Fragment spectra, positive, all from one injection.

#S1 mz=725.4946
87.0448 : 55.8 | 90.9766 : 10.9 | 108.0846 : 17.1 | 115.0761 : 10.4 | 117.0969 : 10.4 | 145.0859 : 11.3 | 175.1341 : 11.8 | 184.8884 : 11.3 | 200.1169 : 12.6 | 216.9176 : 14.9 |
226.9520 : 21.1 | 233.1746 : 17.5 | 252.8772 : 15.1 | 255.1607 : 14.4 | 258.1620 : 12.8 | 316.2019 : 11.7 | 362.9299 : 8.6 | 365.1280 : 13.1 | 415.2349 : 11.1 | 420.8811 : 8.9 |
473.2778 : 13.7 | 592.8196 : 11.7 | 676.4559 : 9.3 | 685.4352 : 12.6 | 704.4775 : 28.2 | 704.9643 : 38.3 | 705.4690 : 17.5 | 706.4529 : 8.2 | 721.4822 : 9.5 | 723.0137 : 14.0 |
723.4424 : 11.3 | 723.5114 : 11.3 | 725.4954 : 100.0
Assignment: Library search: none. No confident formula. Fragments with one fitting formula: 115.0761 C6H11O2+, 87.0448 C4H7O2+. RT 8.6 min.

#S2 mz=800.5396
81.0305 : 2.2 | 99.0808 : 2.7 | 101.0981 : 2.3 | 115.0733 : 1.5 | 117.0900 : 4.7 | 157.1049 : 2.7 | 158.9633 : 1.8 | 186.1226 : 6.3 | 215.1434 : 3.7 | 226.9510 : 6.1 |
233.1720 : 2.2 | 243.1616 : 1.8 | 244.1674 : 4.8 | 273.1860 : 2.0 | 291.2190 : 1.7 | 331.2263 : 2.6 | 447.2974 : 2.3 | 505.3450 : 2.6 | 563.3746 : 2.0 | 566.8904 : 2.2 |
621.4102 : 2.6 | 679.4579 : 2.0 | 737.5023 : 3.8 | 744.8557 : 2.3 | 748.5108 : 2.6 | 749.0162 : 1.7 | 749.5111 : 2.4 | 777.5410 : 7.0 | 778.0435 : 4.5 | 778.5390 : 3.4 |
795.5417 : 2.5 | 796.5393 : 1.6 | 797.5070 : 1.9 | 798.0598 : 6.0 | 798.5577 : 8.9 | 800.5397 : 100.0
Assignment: Best ion formula, uncertain: C43H79NO10P+. A better scan would help confirm this. RT 8.8 min.

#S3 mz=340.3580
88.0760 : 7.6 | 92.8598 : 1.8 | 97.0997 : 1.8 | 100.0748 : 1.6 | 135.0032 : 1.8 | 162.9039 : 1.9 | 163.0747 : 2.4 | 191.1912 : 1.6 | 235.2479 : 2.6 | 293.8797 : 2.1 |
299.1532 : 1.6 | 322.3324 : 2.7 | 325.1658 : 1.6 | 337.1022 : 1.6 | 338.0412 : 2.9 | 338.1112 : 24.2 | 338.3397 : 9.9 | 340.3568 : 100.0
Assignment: Best ion formula, uncertain: C22H46NO+. A better scan would help confirm this. RT 8.5 min.

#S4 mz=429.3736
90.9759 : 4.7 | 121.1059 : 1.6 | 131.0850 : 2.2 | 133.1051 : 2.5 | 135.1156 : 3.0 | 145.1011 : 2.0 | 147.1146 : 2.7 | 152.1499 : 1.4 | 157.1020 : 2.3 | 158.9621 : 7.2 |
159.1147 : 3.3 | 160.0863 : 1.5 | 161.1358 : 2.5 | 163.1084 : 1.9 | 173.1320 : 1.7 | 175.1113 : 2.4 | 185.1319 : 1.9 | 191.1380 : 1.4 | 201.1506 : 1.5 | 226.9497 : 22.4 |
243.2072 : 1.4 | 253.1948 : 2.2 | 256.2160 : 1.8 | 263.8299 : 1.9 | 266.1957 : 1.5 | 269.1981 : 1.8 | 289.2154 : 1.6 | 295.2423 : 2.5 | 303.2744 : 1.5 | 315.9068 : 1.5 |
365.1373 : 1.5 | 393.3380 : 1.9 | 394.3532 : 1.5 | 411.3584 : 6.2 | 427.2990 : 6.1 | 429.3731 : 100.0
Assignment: Best ion formula, uncertain: C29H49O2+. RT 8.5 min.

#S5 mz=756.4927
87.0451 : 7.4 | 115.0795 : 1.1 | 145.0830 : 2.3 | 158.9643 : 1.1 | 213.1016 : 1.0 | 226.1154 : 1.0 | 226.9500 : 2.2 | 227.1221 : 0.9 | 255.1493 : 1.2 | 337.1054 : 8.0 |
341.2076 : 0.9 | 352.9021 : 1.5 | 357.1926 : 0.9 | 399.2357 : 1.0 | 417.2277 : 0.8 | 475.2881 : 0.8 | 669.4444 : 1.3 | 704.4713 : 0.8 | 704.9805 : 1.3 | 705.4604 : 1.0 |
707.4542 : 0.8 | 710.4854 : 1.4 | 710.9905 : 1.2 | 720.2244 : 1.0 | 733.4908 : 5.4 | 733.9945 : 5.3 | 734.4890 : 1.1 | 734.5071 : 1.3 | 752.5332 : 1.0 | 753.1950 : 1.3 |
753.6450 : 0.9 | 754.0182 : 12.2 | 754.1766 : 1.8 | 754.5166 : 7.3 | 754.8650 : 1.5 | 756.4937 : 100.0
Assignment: Best ion formula, uncertain: C40H70NO12+. A better scan would help confirm this. RT 8.7 min.

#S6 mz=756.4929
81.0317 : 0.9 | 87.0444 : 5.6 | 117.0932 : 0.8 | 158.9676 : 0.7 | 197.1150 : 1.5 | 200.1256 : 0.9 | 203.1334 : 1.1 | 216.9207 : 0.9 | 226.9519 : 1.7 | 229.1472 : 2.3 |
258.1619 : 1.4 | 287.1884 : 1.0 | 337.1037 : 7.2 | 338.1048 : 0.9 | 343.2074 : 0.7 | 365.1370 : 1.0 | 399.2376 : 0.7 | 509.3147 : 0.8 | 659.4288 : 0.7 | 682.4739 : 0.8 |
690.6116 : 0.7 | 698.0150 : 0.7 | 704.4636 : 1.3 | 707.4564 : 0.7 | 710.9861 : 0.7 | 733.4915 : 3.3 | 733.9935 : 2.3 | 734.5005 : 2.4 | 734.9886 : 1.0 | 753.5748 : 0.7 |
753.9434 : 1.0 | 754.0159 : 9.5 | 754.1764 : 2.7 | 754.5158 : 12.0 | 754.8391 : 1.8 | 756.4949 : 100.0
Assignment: Best ion formula, uncertain: C40H70NO12+. A better scan would help confirm this. RT 8.7 min.

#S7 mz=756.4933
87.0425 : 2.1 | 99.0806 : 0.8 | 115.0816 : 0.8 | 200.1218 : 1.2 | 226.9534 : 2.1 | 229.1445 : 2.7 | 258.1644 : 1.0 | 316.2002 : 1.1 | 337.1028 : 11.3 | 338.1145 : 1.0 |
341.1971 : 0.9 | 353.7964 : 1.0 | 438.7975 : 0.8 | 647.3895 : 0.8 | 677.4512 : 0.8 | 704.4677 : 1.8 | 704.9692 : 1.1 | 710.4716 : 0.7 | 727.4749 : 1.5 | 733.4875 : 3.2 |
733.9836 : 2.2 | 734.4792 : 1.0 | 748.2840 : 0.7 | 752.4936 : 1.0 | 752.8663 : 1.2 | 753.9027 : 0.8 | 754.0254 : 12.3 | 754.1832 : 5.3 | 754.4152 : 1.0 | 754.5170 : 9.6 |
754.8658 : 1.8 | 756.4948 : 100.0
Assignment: Best ion formula, uncertain: C40H70NO12+. A better scan would help confirm this. RT 8.7 min.

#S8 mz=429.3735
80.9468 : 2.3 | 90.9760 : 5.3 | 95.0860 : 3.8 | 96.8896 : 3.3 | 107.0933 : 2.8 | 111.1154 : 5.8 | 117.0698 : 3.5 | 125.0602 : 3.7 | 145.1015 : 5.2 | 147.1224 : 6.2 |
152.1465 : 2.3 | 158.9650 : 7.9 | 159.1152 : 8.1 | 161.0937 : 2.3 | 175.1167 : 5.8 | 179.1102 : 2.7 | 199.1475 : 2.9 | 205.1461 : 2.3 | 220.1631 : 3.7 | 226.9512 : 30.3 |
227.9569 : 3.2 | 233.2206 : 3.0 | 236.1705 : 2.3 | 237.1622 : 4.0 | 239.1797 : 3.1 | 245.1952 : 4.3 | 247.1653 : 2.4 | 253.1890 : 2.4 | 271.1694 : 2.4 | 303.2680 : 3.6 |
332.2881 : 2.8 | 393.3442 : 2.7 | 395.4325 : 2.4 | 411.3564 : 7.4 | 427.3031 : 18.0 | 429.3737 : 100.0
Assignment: Ion formula C29H49O2+; adduct and structure open. A better scan would help confirm this. RT 8.5 min.

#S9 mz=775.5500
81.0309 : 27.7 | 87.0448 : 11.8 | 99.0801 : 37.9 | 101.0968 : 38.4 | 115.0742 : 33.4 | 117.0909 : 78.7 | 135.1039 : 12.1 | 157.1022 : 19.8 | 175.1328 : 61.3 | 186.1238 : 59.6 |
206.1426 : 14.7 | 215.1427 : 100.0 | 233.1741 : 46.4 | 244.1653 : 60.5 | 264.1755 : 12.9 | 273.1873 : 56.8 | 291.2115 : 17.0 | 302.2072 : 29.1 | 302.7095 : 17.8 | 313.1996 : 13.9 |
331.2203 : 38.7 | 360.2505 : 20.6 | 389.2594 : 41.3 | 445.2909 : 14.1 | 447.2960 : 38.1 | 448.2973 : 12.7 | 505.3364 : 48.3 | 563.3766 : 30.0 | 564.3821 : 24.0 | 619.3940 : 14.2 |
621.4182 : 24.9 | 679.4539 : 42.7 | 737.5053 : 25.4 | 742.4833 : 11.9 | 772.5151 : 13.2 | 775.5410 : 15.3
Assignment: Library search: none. No confident formula. Fragments with one fitting formula: 157.1022 C12H13+, 101.0968 C6H13O+, 87.0448 C4H7O2+. RT 8.6 min.

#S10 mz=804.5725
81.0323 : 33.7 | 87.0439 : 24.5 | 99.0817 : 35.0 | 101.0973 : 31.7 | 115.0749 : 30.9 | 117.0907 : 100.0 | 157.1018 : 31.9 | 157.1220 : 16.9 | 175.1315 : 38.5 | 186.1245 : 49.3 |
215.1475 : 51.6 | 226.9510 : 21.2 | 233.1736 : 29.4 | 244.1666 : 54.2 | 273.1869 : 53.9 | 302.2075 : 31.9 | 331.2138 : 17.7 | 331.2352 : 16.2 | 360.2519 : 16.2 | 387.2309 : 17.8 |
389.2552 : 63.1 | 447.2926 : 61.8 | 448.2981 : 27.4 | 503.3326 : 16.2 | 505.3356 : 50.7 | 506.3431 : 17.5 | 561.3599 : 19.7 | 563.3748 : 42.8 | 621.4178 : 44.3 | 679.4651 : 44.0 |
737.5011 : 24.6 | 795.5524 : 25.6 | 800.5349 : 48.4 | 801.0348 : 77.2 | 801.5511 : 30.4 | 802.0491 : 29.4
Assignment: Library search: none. No confident formula. Fragments with one fitting formula: 157.1018 C12H13+, 87.0439 C4H7O2+. RT 8.8 min.

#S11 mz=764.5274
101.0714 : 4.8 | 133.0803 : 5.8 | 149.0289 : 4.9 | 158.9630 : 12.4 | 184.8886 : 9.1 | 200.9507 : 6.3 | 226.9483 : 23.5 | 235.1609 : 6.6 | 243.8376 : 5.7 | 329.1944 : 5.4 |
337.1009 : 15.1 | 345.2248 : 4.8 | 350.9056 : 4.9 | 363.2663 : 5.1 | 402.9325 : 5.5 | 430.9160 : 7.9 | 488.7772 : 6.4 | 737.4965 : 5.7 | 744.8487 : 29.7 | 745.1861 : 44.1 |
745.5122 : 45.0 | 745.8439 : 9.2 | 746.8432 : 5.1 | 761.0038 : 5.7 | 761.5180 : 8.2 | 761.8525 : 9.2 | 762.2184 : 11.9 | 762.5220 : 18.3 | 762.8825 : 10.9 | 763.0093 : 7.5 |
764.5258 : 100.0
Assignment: Best ion formula, uncertain: C43H75NO8P+. A better scan would help confirm this. RT 8.8 min.

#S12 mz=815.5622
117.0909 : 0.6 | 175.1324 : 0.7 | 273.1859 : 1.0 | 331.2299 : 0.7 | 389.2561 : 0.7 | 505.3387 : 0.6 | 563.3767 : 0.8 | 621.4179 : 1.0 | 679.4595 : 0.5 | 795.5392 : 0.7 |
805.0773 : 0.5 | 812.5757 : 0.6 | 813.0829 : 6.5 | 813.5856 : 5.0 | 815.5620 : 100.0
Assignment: Best ion formula, uncertain: C42H82NNaO10P+. The selected precursor is its M+1 isotope peak. RT 8.7 min.

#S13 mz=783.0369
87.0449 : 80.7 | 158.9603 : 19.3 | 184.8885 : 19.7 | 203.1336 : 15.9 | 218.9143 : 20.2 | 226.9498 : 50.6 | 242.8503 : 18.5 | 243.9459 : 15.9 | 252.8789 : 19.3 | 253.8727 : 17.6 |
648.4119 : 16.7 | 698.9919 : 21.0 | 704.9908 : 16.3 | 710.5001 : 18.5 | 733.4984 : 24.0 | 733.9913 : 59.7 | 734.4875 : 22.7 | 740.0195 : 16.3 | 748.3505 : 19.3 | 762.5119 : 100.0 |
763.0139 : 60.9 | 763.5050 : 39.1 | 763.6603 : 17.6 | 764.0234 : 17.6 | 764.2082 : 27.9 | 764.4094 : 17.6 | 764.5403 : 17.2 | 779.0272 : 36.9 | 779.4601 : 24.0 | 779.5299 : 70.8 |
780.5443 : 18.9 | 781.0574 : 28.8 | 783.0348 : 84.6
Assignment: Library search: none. No confident formula. Losses from the precursor: C6H6 to 704.9908. Fragments with one fitting formula: 87.0449 C4H7O2+. RT 8.8 min.

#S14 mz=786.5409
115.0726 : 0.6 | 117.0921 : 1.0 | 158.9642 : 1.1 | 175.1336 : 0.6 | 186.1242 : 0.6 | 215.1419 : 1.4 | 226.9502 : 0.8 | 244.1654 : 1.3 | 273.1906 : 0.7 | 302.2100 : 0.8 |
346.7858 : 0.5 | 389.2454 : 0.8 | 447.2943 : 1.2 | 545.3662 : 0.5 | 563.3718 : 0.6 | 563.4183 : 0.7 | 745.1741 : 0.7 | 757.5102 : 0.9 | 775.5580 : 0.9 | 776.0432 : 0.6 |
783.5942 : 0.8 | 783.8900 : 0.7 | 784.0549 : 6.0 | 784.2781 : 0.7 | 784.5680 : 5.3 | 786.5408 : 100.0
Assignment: Best ion formula, uncertain: C46H77NO7P+. A better scan would help confirm this. RT 8.5 min.

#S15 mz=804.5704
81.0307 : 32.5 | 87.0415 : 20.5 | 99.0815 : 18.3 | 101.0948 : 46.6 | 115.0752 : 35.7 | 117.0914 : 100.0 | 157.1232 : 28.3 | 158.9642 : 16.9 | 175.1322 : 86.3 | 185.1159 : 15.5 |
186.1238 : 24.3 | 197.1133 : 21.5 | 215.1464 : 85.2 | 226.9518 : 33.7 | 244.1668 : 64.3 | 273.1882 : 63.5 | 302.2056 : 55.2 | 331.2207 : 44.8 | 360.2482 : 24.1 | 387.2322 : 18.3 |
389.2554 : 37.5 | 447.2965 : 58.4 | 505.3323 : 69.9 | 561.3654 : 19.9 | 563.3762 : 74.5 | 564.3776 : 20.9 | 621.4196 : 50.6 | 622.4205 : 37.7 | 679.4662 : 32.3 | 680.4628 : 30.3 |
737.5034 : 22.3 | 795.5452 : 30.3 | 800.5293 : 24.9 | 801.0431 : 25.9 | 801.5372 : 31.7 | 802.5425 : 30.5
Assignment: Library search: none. No confident formula. Fragments with one fitting formula: 157.1232 C9H17O2+, 117.0914 C6H13O2+. RT 8.8 min.

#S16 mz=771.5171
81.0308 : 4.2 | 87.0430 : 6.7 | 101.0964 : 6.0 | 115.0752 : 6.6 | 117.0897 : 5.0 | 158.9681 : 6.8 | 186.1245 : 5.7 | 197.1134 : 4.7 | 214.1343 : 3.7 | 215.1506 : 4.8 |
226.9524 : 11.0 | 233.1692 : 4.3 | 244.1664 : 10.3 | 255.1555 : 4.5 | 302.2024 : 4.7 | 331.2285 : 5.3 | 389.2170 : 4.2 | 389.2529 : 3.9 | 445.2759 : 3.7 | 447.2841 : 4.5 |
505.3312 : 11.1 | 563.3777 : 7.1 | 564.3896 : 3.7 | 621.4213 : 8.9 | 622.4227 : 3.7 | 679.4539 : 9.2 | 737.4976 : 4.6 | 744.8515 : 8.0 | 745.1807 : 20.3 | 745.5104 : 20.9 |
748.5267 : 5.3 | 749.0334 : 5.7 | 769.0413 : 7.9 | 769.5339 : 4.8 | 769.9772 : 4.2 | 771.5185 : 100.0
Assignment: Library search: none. No confident formula. Fragments with one fitting formula: 101.0964 C6H13O+. RT 8.6 min.

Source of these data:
Source: Homo sapiens
Acquired on: maXis
Material: feces
Project: Danone fermentation study
Repository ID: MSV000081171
